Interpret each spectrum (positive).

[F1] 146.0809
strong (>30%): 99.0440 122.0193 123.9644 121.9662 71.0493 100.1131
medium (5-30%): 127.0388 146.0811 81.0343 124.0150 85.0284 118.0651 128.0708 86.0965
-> Ion formula probably C6H12NO3+. Some main peaks are unassigned, so the spectrum may be mixed. It comes off at 0.2 min.

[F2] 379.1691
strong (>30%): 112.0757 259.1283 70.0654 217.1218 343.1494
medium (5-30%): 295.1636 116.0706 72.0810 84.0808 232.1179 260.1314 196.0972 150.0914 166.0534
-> Losses from the precursor: 2 H2O to 343.1494. Low-mass fragments fit 116.0706 C5H10NO2+, 84.0808 C5H10N+, 72.0810 C4H10N+, 70.0654 C4H8N+. It comes off at 0.5 min.

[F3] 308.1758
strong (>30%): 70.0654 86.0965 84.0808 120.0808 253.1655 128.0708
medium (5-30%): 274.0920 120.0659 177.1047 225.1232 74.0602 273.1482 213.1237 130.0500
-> Low-mass fragments fit 120.0808 C8H10N+, 120.0659 C4H10NO3+, 86.0965 C5H12N+, 84.0808 C5H10N+, 74.0602 C3H8NO+, 70.0654 C4H8N+. It comes off at 0.7 min.

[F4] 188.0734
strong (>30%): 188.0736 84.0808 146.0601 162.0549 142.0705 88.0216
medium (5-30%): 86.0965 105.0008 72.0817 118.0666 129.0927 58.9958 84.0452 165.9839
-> Ion formula probably C8H14NO2S+. This spectrum alone may not be enough to confirm it. It comes off at 1.5 min.

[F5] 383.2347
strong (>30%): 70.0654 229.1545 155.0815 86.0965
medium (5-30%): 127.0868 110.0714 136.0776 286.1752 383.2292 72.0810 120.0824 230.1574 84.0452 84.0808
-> Low-mass fragments fit 127.0868 C6H11N2O+, 86.0965 C5H12N+, 84.0808 C5H10N+, 84.0452 C4H6NO+, 72.0810 C4H10N+, 70.0654 C4H8N+. It comes off at 1.8 min.

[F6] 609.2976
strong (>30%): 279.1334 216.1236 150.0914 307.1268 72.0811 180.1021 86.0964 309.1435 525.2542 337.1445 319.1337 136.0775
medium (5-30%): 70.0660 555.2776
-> Low-mass fragments fit 86.0964 C5H12N+, 72.0811 C4H10N+, 70.0660 C4H8N+. It comes off at 1.8 min.

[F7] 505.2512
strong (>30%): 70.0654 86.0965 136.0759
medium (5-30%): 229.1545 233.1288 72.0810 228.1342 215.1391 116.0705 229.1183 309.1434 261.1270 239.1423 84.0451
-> Low-mass fragments fit 136.0759 C8H10NO+, 116.0705 C5H10NO2+, 86.0965 C5H12N+, 84.0451 C4H6NO+, 72.0810 C4H10N+, 70.0654 C4H8N+. Ranked ion formulas (unconfirmed): C24H38N2NaO8+ 0.11. It comes off at 1.8 min.

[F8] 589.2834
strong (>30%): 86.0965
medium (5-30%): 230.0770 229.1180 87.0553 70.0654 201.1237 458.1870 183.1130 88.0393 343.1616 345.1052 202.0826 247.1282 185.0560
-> Ion formula probably C24H41N6O11+. Estimated probability 0.52. It comes off at 1.9 min.
Peaks:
- 70.0654: C4H8N+
- 86.0965: C5H12N+
- 87.0553: C3H7N2O+
- 88.0393: C3H6NO2+
- 183.1130: C9H15N2O2+
- 201.1237: C9H17N2O3+
- 202.0826: C7H12N3O4+
- 229.1180: C10H17N2O4+
- 230.0770: C8H12N3O5+
- 247.1282: C10H19N2O5+
- 345.1052: C12H17N4O8+
- 458.1870: C18H28N5O9+

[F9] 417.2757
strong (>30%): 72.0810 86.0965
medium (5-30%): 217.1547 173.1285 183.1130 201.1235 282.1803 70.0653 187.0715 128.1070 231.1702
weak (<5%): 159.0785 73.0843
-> Low-mass fragments fit 86.0965 C5H12N+, 72.0810 C4H10N+, 70.0653 C4H8N+. Ranked ion formulas (unconfirmed): C24H37N2O4+ 0.18. It comes off at 1.9 min.

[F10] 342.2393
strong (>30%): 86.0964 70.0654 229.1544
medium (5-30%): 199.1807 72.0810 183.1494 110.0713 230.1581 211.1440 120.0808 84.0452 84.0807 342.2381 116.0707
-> C17H32N3O4+; most likely C17H31N3O4 as [M+H]+. No structure assigned. Likely class: Carboxylic acids and derivatives. Estimated probability 0.97. It comes off at 2.3 min.
Peaks:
- 70.0654: C4H8N+
- 72.0810: C4H10N+
- 84.0452: C4H6NO+
- 84.0807: C5H10N+
- 86.0964: C5H12N+
- 110.0713: C5H8N3+
- 116.0707: C5H10NO2+
- 120.0808: C8H10N+
- 183.1494: C10H19N2O+
- 199.1807: C11H23N2O+
- 211.1440: C11H19N2O2+
- 229.1544: C11H21N2O3+
- 342.2381: C17H32N3O4+ (precursor)
Possible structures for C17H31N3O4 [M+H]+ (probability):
- diprotin A, CCC(C)C(N)C(=O)N1CCCC1C(=O)NC(C(=O)O)C(C)CC, p=13%
- Ile-Leu-Pro, CCC(C)C(N)C(=O)NC(CC(C)C)C(=O)N1CCCC1C(=O)O, p=5%
- Ile-Ile-Pro, CCC(C)C(N)C(=O)NC(C(=O)N1CCCC1C(=O)O)C(C)CC, p=4%
- not listed, p=78%

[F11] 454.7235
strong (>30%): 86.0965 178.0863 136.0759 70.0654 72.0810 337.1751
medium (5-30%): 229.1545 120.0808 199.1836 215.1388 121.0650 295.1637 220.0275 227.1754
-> Low-mass fragments fit 136.0759 C8H10NO+, 121.0650 C8H9O+, 120.0808 C8H10N+, 86.0965 C5H12N+, 72.0810 C4H10N+, 70.0654 C4H8N+. It comes off at 2.3 min.

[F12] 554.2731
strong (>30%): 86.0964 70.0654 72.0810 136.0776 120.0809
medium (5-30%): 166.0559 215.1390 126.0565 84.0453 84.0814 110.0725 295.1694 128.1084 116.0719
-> Low-mass fragments fit 120.0809 C8H10N+, 86.0964 C5H12N+, 84.0814 C5H10N+, 84.0453 C4H6NO+, 72.0810 C4H10N+, 70.0654 C4H8N+. It comes off at 2.4 min.

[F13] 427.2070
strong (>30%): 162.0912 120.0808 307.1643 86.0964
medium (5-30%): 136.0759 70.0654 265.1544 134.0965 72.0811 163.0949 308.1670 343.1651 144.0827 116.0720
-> Ion formula probably C20H31N2O8+. Estimated probability 0.51. It comes off at 2.6 min.
Peaks:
- 70.0654: C4H8N+
- 72.0811: C4H10N+
- 86.0964: C5H12N+
- 120.0808: C8H10N+
- 134.0965: C9H12N+
- 136.0759: C8H10NO+
- 162.0912: C10H12NO+
- 265.1544: C14H21N2O3+
- 307.1643: C16H23N2O4+
- 343.1651: C19H23N2O4+ (loss of CH8O4)

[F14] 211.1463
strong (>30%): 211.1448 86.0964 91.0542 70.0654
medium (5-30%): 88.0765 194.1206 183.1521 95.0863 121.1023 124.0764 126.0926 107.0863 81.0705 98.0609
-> Losses from the precursor: NH3 to 194.1206, CO to 183.1521. Low-mass fragments fit 124.0764 C7H10NO+, 107.0863 C8H11+, 98.0609 C5H8NO+, 95.0863 C7H11+, 91.0542 C7H7+, 88.0765 C4H10NO+, 81.0705 C6H9+, 70.0654 C4H8N+. It comes off at 2.6 min.

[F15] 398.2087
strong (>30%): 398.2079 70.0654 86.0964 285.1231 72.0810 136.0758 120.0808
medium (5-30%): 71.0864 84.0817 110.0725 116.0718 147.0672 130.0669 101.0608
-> Ion formula probably C22H28N3O4+. This ion alone may not settle the call. Estimated probability 0.58. It comes off at 2.6 min.
Peaks:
- 70.0654: C4H8N+
- 71.0864: C5H11+
- 72.0810: C4H10N+
- 84.0817: C5H10N+
- 86.0964: C5H12N+
- 120.0808: C8H10N+
- 136.0758: C8H10NO+
- 147.0672: C9H9NO+•
- 285.1231: C16H17N2O3+
- 398.2079: C22H28N3O4+ (precursor)

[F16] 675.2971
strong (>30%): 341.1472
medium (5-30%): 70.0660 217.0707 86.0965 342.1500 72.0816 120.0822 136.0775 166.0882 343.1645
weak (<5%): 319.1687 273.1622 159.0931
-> Low-mass fragments fit 86.0965 C5H12N+, 72.0816 C4H10N+, 70.0660 C4H8N+. It comes off at 3.2 min.

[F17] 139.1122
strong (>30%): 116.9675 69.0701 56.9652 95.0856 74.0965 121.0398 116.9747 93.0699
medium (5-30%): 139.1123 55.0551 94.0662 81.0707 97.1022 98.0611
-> C9H15O+; most likely C9H14O as [M+H]+. No structure assigned. It comes off at 3.2 min.

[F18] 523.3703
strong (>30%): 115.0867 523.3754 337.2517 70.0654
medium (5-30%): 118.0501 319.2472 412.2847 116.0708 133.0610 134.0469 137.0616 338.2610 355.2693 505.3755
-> Low-mass fragments fit 118.0501 C4H8NO3+, 116.0708 C5H10NO2+, 115.0867 C5H11N2O+, 70.0654 C4H8N+. It comes off at 3.5 min.

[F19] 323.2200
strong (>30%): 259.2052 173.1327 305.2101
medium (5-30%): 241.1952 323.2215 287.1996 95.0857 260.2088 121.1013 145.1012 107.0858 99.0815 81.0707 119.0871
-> C19H31O4+; most likely C19H30O4 as [M+H]+. No structure assigned. Estimated probability 0.80. It comes off at 3.6 min.
Peaks:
- 81.0707: C6H9+
- 95.0857: C7H11+
- 107.0858: C8H11+
- 121.1013: C9H13+
- 145.1012: C11H13+
- 173.1327: C13H17+
- 241.1952: C18H25+ (loss of CH6O4)
- 259.2052: C18H27O+ (loss of CH2O2 + H2O)
- 287.1996: C19H27O2+ (loss of 2 H2O)
- 305.2101: C19H29O3+ (loss of H2O)
- 323.2215: C19H31O4+ (precursor)

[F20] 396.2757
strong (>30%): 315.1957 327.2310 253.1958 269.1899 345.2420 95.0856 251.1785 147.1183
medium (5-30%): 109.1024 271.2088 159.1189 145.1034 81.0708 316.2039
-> C22H38NO5+; most likely C22H34O5 as [M+NH4]+. No structure assigned. It comes off at 3.6 min.

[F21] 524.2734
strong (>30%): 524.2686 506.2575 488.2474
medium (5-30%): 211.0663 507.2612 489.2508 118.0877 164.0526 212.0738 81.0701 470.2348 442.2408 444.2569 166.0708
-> Low-mass fragments fit 81.0701 C6H9+. It comes off at 4.0 min.

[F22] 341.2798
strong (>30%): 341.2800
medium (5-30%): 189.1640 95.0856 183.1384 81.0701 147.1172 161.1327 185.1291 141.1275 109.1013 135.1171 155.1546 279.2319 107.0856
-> Ranked ion formulas (unconfirmed): C19H37N2O3+ 0.69. If right, neutral C19H36N2O3, [M+H]+. Assuming C19H37N2O3+: fragment formulas: 279.2319 C18H31O2+, 185.1291 C9H17N2O2+, 183.1384 C11H19O2+, 161.1327 C12H17+, 155.1546 C9H19N2+, 147.1172 C11H15+, 141.1275 C9H17O+, 135.1171 C10H15+, 109.1013 C8H13+, 107.0856 C8H11+, 95.0856 C7H11+, 81.0701 C6H9+. It comes off at 4.2 min.

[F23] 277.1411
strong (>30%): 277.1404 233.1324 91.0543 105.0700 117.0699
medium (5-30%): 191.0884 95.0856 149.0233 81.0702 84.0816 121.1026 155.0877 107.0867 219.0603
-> Low-mass fragments fit 105.0700 C8H9+, 95.0856 C7H11+, 91.0543 C7H7+, 84.0816 C5H10N+, 81.0702 C6H9+. It comes off at 4.2 min.

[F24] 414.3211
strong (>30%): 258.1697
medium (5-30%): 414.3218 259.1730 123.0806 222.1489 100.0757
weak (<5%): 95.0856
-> C23H44NO5+; most likely C23H43NO5 as [M+H]+. No structure assigned. A better scan would help confirm this. Estimated probability 0.78. It comes off at 4.3 min.
Peaks:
- 95.0856: C7H11+
- 100.0757: C5H10NO+
- 123.0806: C8H11O+
- 222.1489: C13H20NO2+
- 258.1697: C13H24NO4+
- 414.3218: C23H44NO5+ (precursor)

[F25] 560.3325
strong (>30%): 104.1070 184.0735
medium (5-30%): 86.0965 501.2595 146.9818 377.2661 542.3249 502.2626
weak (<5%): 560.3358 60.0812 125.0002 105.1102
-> C28H51NO8P+; most likely C28H50NO8P as [M+H]+. No structure assigned. A better scan would help confirm this. Estimated probability 0.77. It comes off at 4.6 min.
Peaks:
- 60.0812: C3H10N+
- 86.0965: C5H12N+
- 104.1070: C5H14NO+
- 125.0002: C2H6O4P+
- 184.0735: C5H15NO4P+
- 501.2595: C25H42O8P+ (loss of C3H9N)
- 542.3249: C28H49NO7P+ (loss of H2O)
- 560.3358: C28H51NO8P+ (precursor)

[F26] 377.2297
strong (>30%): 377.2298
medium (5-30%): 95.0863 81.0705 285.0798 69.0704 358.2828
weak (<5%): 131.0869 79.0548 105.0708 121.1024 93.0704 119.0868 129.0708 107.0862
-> Ion formula probably C20H34NaO5+. Estimated probability 0.81. It comes off at 4.7 min.
Peaks:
- 69.0704: C5H9+
- 79.0548: C6H7+
- 81.0705: C6H9+
- 93.0704: C7H9+
- 95.0863: C7H11+
- 105.0708: C8H9+
- 107.0862: C8H11+
- 129.0708: C10H9+
- 377.2298: C20H34NaO5+ (precursor)

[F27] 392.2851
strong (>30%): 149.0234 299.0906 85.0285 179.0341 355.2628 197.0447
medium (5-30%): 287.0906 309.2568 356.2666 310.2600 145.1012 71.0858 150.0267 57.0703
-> Low-mass fragments fit 145.1012 C11H13+, 85.0285 C4H5O2+, 71.0858 C5H11+, 57.0703 C4H9+. It comes off at 4.9 min.

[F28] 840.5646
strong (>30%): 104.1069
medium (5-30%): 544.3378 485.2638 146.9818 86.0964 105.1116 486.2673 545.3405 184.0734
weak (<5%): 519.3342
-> Low-mass fragments fit 104.1069 C5H14NO+, 86.0964 C5H12N+. It comes off at 5.3 min.

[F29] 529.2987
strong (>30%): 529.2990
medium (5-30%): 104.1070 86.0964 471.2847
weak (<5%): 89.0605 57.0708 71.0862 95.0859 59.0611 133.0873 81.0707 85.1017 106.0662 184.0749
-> Low-mass fragments fit 104.1070 C5H14NO+, 95.0859 C7H11+, 89.0605 C4H9O2+, 86.0964 C5H12N+, 85.1017 C6H13+, 81.0707 C6H9+, 71.0862 C5H11+, 59.0611 C2H7N2+, 57.0708 C4H9+. It comes off at 5.4 min.

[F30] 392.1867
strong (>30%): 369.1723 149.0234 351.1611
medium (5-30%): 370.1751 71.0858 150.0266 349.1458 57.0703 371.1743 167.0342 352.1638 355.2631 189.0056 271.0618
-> Low-mass fragments fit 71.0858 C5H11+, 57.0703 C4H9+. It comes off at 5.4 min.

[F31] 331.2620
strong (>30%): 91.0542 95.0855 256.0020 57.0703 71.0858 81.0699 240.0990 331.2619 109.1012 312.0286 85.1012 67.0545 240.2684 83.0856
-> Low-mass fragments fit 109.1012 C8H13+, 95.0855 C7H11+, 91.0542 C7H7+, 85.1012 C6H13+, 83.0856 C6H11+, 81.0699 C6H9+, 71.0858 C5H11+, 67.0545 C5H7+, 57.0703 C4H9+. It comes off at 5.5 min.

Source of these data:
Species: Mus musculus
Acquired on: Q-Exactive
Preparation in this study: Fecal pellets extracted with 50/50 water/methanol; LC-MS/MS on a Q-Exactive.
Treatment: room air control
Setting: On counter
Dose: 8 weeks
Genotype: LDLR knockout
Extract: 50/50 water/methanol
Time: collection 13
Material: feces
Latitude and longitude as deposited: 32.84 N, 117.26 W
Medium: high-fat diet
Cage: 4
Title: Mouse Fecal Metabolites
